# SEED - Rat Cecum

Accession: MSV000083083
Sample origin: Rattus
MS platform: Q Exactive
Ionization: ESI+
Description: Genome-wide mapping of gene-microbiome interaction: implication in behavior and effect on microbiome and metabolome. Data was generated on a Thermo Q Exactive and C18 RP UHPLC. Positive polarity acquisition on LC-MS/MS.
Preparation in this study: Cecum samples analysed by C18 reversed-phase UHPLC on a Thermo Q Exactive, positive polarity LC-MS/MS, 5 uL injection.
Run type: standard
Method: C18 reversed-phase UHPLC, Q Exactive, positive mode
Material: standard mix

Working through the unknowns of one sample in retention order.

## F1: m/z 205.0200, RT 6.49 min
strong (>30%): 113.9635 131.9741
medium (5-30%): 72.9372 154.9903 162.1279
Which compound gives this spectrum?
Likely inorganic or metal-containing ion. Estimated probability 0.80.

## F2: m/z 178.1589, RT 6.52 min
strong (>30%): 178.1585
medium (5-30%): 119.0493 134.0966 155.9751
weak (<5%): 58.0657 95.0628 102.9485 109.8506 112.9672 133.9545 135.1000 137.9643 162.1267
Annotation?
Best ion formula, uncertain: C12H20N+.

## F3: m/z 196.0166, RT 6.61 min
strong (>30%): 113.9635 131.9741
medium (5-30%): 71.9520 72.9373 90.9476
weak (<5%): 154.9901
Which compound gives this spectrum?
Likely inorganic or metal-containing ion. Estimated probability 0.80.

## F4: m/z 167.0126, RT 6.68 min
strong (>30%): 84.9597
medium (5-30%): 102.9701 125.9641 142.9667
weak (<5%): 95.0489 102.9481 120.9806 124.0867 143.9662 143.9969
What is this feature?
Likely inorganic or metal-containing ion. Estimated probability 0.80.

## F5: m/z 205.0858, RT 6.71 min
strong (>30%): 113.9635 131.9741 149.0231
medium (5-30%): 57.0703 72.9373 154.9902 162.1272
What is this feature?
Composition C12H13O3+; not identified further. A better scan would help confirm this. Some main peaks are unassigned, so the spectrum may be mixed.

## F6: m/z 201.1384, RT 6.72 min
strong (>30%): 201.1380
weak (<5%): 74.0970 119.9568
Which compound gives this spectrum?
Composition C13H17N2+; not identified further. A better scan would help confirm this.

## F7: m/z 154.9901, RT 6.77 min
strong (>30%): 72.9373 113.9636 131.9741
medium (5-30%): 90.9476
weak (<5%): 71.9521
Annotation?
Likely inorganic or metal-containing ion. Estimated probability 0.80.

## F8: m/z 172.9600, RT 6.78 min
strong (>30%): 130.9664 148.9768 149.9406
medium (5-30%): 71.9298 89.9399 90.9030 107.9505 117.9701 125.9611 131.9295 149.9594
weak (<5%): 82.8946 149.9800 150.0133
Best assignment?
Likely inorganic or metal-containing ion. Estimated probability 0.80.

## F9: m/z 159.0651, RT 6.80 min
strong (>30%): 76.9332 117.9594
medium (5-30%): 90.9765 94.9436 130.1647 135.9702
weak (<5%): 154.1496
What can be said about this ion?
Likely inorganic or metal-containing ion. Estimated probability 0.80.

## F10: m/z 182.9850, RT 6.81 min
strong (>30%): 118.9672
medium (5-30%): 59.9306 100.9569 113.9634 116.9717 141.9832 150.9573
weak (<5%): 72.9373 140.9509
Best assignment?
Likely inorganic or metal-containing ion. Estimated probability 0.80.

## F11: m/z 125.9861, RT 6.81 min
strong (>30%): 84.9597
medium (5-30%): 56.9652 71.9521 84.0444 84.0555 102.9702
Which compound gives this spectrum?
Reads as calcium adduct ion (CaC3H4NO2+). Estimated probability 0.65.

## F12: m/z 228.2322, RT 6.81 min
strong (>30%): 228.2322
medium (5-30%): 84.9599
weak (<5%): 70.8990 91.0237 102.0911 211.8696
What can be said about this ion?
Best ion formula, uncertain: C14H30NO+.

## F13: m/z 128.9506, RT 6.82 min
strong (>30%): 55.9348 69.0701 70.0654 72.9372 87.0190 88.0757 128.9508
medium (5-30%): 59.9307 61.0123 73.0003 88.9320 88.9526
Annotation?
Reads as iron adduct ion (FeC2H3NO2+). A better scan would help confirm this. Estimated probability 0.95.

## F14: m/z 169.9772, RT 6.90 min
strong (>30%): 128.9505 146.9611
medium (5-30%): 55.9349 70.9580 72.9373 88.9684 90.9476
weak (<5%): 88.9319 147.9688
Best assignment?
Likely inorganic or metal-containing ion. Estimated probability 0.80.

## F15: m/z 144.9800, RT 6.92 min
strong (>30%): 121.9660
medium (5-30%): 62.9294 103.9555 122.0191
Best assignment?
Likely inorganic or metal-containing ion. Estimated probability 0.80.
